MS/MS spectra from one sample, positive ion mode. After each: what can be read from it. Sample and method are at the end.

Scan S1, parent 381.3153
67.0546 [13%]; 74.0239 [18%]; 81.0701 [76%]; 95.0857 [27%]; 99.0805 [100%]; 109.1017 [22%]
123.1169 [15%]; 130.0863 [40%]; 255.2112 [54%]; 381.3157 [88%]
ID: Ion formula probably C27H41O+. Elutes at 8.3 min.
Structure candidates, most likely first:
Secalciferol, C=C1CCC(O)CC1=CC=C1CCCC2(C)C1CCC2C(C)CCC(O)C(C)(C)O as [M+H-2H2O]+ 0.30
CC(C)=CCCC(C)C1CCc2c3c(cc(C)c21)C1(C)CCC(O)CC1CC3 as [M+H]+ 0.15
C=C1C(=CC=C2CCCC3(C)C2CCC3C(C)CC=CC=O)CC(C)CC1C as [M+H]+ 0.08
C=C1CCCCC1=CC=C1CCCC2(C)C1CCC2C(C)CC#CC(C)(C)O as [M+H]+ 0.06
C=C1CCC(O)CC1=CC=C1CCCC2(C)C1CCC2C(C)CCCC(C)(O)CO as [M+H-2H2O]+ 0.03
none of these 0.38

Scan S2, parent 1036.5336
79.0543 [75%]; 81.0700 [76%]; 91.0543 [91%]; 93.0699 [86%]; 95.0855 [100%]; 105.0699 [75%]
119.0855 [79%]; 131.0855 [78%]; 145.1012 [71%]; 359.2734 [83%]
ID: Low-mass fragments fit 95.0855 C7H11+, 93.0699 C7H9+, 91.0543 C7H7+. Elutes at 6.9 min.

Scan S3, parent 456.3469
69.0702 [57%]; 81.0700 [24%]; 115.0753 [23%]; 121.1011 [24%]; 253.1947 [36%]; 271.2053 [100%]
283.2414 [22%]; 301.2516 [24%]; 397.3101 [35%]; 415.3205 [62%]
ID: Ion formula probably C29H46NO3+. Elutes at 6.9 min.

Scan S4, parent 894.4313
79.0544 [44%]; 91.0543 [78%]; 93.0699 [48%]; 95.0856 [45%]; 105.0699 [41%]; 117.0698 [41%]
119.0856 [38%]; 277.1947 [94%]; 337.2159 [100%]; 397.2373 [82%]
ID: Low-mass fragments fit 95.0856 C7H11+, 93.0699 C7H9+, 91.0543 C7H7+. Elutes at 6.1 min.

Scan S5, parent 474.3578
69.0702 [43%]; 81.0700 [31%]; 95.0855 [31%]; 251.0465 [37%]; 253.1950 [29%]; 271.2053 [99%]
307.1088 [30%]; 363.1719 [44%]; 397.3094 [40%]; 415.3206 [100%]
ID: Ion formula probably C29H48NO4+. Elutes at 6.9 min.
Structure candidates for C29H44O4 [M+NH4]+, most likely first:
Callystatin A, CCC(C=CC1CC=CC(=O)O1)=CC(C)CC=CC(C)=CC(C)C(=O)C(C)C(O)C(C)CC 0.18
none of these 0.82

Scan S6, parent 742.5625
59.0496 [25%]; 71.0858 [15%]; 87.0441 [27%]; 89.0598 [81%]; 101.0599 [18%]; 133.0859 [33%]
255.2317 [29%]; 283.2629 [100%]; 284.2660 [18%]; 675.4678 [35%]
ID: Low-mass fragments fit 89.0598 C4H9O2+, 87.0441 C4H7O2+, 59.0496 C3H7O+. Elutes at 8.0 min.

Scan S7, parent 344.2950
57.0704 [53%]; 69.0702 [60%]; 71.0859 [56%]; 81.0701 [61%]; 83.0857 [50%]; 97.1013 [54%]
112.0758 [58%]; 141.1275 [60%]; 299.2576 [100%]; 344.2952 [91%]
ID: Low-mass fragments fit 141.1275 C9H17O+, 81.0701 C6H9+, 69.0702 C5H9+. Elutes at 8.2 min.

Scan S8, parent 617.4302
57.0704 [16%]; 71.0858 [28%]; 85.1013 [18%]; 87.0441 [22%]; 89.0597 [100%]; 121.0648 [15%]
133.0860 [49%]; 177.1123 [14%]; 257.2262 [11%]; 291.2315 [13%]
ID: Peaks explained: 133.0860 C6H13O3+, 89.0597 C4H9O2+, 87.0441 C4H7O2+, 85.1013 C6H13+, 71.0858 C5H11+, 57.0704 C4H9+. Likely Nonoxynol-9, CCCCCCCCCc1ccc(OCCOCCOCCOCCOCCOCCOCCOCCOCCO)cc1 (C33H60O10, [M+H]+). Class: Phenol ethers. Elutes at 6.8 min.
Structure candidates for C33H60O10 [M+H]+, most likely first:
Nonoxynol-9, CCCCCCCCCc1ccc(OCCOCCOCCOCCOCCOCCOCCOCCOCCO)cc1 0.71
CCC(C)CC(C)(CC)c1ccc(OCCOCCOCCOCCOCCOCCOCCOCCOCCO)cc1 0.04
none of these 0.25

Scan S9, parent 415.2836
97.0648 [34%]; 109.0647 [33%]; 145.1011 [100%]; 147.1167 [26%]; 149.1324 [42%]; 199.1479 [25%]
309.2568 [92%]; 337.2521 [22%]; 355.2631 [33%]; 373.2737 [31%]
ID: Main product ions: 355.2631 C24H35O2+, 309.2568 C23H33+, 149.1324 C11H17+, 145.1011 C11H13+, 109.0647 C7H9O+, 97.0648 C6H9O+. Ion formula probably C26H39O4+. Class: Steroids and steroid derivatives. Elutes at 6.4 min.
Structure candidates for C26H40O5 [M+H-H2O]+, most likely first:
CC(=O)OC1CCC2(C)C(CCC3C2CC(=O)C2(C)C(C(C)CCC(=O)O)CCC32)C1 0.21
none of these 0.79

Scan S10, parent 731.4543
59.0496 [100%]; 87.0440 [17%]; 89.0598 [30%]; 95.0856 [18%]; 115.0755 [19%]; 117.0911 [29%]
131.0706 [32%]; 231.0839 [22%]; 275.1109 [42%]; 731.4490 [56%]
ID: Low-mass fragments fit 131.0706 C6H11O3+, 89.0598 C4H9O2+, 59.0496 C3H7O+. Elutes at 8.5 min.

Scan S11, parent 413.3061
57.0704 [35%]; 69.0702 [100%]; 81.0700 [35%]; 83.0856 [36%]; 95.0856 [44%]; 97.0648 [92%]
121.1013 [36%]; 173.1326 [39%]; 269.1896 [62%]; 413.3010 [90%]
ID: Low-mass fragments fit 97.0648 C6H9O+, 95.0856 C7H11+, 69.0702 C5H9+. Elutes at 7.7 min.

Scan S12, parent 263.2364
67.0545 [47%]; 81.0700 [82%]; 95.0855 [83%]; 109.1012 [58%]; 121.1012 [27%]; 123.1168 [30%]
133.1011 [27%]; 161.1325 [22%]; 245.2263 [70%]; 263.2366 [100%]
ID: The ion is C18H31O+. Class: Fatty Acyls. Elutes at 7.7 min.

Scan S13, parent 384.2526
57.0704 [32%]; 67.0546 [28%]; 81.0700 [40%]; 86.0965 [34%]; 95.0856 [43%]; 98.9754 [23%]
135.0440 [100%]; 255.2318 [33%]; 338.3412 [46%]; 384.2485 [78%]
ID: Low-mass fragments fit 95.0856 C7H11+, 86.0965 C5H12N+, 81.0700 C6H9+. Elutes at 7.3 min.

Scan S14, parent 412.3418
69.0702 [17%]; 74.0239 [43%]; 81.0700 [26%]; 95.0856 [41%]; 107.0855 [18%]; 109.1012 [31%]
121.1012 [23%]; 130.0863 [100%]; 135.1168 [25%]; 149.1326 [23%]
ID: Assigned ions: 135.1168 C10H15+, 130.0863 C6H12NO2+, 109.1012 C8H13+, 95.0856 C7H11+, 81.0700 C6H9+, 74.0239 C2H4NO2+. Ion formula probably C24H46NO4+. Elutes at 7.7 min.

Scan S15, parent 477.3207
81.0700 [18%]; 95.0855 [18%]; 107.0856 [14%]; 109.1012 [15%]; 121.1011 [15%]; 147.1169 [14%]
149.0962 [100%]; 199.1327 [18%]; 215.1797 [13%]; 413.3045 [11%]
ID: Ion formula probably C28H45O6+. Elutes at 5.8 min.

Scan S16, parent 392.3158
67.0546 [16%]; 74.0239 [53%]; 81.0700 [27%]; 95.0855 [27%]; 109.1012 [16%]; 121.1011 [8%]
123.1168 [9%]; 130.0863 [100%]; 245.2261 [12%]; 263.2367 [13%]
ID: Assigned ions: 130.0863 C6H12NO2+, 74.0239 C2H4NO2+. Tentatively CCCCCC=CCC=CCCCCCCCC(=O)NC1C(=O)OC(C)C1C or a related isomer (C24H41NO3, [M+H]+). Elutes at 7.7 min.
Structure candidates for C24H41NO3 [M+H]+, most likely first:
CCCCCC=CCC=CCCCCCCCC(=O)NC1C(=O)OC(C)C1C 0.65
none of these 0.35

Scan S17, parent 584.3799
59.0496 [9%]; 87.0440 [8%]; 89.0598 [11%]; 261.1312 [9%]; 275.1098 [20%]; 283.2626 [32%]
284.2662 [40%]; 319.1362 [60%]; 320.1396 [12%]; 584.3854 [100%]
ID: Low-mass fragments fit 89.0598 C4H9O2+, 87.0440 C4H7O2+, 59.0496 C3H7O+. Elutes at 8.1 min.

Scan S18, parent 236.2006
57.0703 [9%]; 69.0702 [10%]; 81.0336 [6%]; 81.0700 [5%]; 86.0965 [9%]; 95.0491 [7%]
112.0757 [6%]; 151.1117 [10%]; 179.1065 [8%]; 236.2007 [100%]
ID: Likely the lipid FA 10:2 amide of piperidine (C15H25NO, [M+H]+). Elutes at 6.3 min.

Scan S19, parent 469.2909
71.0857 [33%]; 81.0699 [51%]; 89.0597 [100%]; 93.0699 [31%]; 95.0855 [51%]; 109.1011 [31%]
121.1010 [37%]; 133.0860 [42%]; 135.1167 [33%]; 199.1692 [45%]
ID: Ion C27H42NaO5+, likely [M+Na]+ of C27H42O5; structure open. Class: Steroids and steroid derivatives. Another ion of the same compound would help confirm this. Elutes at 6.8 min.

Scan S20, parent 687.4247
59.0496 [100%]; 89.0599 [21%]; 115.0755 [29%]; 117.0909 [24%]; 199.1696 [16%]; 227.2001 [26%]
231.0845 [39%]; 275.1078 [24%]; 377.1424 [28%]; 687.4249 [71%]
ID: Low-mass fragments fit 115.0755 C6H11O2+, 89.0599 C4H9O2+, 59.0496 C3H7O+. Elutes at 8.5 min.

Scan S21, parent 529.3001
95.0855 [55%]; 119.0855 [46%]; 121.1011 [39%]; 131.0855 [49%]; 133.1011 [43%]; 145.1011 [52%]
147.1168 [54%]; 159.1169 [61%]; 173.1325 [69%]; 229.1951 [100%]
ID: Tentative formulas, best first: C27H45O10+ 0.76. Assuming C27H45O10+: assigned ions: 229.1951 C17H25+, 173.1325 C13H17+, 159.1169 C12H15+, 95.0855 C7H11+. Elutes at 6.3 min.

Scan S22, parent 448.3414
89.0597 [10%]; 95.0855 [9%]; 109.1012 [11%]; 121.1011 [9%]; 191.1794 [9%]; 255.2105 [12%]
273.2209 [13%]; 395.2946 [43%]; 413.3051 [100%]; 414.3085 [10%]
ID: Tentatively CC(CCCC(C)C1CCC2C3C(O)CC4=CC(=O)CCC4(C)C3CCC12C)C(=O)O or a related isomer (C27H42O4, [M+NH4]+). Class: Steroids and steroid derivatives. Elutes at 6.5 min.
Structure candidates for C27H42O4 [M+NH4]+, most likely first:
CC(CCCC(C)C1CCC2C3C(O)CC4=CC(=O)CCC4(C)C3CCC12C)C(=O)O 0.27
none of these 0.73

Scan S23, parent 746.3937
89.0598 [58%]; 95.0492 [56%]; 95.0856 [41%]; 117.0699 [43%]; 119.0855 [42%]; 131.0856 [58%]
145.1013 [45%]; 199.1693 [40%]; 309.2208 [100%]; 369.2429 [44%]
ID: Tentative formulas, best first: C36H60NO15+ 0.49. Low-mass fragments fit 131.0856 C10H11+, 95.0492 C6H7O+, 89.0598 C4H9O2+. Elutes at 6.0 min.

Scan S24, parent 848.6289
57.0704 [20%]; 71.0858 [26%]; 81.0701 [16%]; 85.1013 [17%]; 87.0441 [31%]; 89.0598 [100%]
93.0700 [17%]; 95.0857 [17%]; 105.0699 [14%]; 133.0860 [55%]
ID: Ion C42H90NO15+, likely [M+NH4]+ of C42H86O15; structure open. This scan alone may not settle the call. Elutes at 7.5 min.
Structure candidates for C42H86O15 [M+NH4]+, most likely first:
CCCCCCCCCCCCCCOCCOCCOCCOCCOCCOCCOCCOCCOCCOCCOCCOCCOCCOCCO 0.34
none of these 0.66

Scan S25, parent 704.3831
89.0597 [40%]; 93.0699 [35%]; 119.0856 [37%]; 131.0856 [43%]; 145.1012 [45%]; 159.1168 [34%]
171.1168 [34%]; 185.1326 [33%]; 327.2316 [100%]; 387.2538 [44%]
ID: Tentative formulas, best first: C34H58NO14+ 0.45. Low-mass fragments fit 145.1012 C11H13+, 131.0856 C10H11+, 89.0597 C4H9O2+. Elutes at 6.3 min.

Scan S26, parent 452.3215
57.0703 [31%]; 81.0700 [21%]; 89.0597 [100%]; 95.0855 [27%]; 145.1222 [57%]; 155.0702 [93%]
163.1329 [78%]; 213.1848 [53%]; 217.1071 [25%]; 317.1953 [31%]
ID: Main product ions: 163.1329 C8H19O3+, 155.0702 C8H11O3+, 89.0597 C4H9O2+. Tentatively Bis[2-(2-butoxyethoxy)ethyl] hexandioate, CCCCOCCOCCOC(=O)CCCCC(=O)OCCOCCOCCCC (C22H42O8, [M+NH4]+). Elutes at 6.3 min.
Structure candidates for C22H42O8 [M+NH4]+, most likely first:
Bis[2-(2-butoxyethoxy)ethyl] hexandioate, CCCCOCCOCCOC(=O)CCCCC(=O)OCCOCCOCCCC 0.52
bis[2-[2-(2-methylpropoxy)ethoxy]ethyl] hexanedioate, CC(C)COCCOCCOC(=O)CCCCC(=O)OCCOCCOCC(C)C 0.05
none of these 0.43

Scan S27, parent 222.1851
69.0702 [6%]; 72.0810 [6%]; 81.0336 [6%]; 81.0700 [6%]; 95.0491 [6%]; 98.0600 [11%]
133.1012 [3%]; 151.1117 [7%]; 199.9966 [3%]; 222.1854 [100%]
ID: Likely the lipid FA 10:2 amide of pyrrolidine (C14H23NO, [M+H]+). Elutes at 5.8 min.

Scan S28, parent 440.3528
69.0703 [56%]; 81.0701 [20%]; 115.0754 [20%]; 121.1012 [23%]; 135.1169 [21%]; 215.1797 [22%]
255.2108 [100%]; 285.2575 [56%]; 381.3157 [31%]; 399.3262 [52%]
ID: Ion formula probably C29H46NO2+. Elutes at 8.2 min.

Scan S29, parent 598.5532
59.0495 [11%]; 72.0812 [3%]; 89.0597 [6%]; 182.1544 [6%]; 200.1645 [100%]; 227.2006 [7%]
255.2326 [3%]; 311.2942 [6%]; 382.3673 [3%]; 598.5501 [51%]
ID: Ion formula probably C35H72N3O4+. Elutes at 8.8 min.

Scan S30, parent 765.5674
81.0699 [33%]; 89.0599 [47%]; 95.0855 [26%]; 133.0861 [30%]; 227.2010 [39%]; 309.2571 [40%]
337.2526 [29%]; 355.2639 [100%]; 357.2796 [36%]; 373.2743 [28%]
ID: Peaks explained: 355.2639 C24H35O2+, 309.2571 C23H33+. Ion formula probably C48H77O7+. Elutes at 8.3 min.
Structure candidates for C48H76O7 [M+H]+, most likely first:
CC(CCC(=O)OC1CCC2(C)C(CCC3C2CC(O)C2(C)C(C(C)CCC(=O)O)CCC32)C1)C1CCC2C3CCC4CC(O)CCC4(C)C3CC(=O)C12C 0.28
CC(CCC(=O)O)C1CCC2C3C(O)CC4CC(OC(=O)CCC(C)C5CCC6C7CCC8CC(O)CCC8(C)C7CC(=O)C56C)CCC4(C)C3CCC12C (in silico) 0.04
none of these 0.68

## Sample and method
Organism: Homo sapiens
Acquired on: Q Exactive
Study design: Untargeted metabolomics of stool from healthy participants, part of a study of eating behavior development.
Sample metadata: clinical group: healthy; material: stool; extract: ethanol-water (9:1); method: C18 RP-UHPLC, Q Exactive, positive mode
Title: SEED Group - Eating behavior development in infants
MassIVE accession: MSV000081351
